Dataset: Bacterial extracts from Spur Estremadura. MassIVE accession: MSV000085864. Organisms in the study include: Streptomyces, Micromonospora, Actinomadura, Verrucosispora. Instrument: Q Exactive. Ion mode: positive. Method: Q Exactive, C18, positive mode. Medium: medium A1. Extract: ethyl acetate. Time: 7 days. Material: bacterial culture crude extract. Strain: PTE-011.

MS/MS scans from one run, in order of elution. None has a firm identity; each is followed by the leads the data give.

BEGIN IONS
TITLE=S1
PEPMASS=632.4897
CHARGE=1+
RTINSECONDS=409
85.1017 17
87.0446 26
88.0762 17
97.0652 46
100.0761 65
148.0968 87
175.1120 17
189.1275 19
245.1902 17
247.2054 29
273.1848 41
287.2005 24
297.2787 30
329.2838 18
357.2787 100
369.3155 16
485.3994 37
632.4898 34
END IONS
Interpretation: Best ion formula, uncertain: C38H66NO6+. (p = 0.54).
Annotated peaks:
632.4898 = C38H66NO6+ (precursor)
485.3994 = C32H53O3+
369.3155 = C26H41O+
357.2787 = C24H37O2+
329.2838 = C23H37O+
297.2787 = C19H37O2+
287.2005 = C19H27O2+
273.1848 = C18H25O2+
247.2054 = C17H27O+
245.1902 = C17H25O+
189.1275 = C13H17O+
175.1120 = C12H15O+
148.0968 = C6H14NO3+
100.0761 = C5H10NO+
97.0652 = C6H9O+
88.0762 = C4H10NO+
87.0446 = C4H7O2+
85.1017 = C6H13+

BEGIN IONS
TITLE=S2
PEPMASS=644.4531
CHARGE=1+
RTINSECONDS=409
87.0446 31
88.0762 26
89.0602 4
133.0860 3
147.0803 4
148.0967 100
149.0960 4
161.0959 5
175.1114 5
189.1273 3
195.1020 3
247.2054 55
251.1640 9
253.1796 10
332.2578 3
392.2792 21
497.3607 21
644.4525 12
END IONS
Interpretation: Small ions: 148.0967 C6H14NO3+, 88.0762 C4H10NO+, 87.0446 C4H7O2+.

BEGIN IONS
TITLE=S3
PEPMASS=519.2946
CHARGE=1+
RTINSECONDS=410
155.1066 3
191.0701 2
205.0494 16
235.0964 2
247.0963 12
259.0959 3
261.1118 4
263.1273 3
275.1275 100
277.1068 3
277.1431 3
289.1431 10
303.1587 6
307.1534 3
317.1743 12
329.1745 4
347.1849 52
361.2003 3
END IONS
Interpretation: Likely formula C29H42O8 ([M+H]+, ion C29H43O8+). (p = 0.74).
Annotated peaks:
347.1849 = C20H27O5+
317.1743 = C19H25O4+
303.1587 = C18H23O4+
289.1431 = C17H21O4+
275.1275 = C16H19O4+
261.1118 = C15H17O4+
247.0963 = C14H15O4+
205.0494 = C11H9O4+
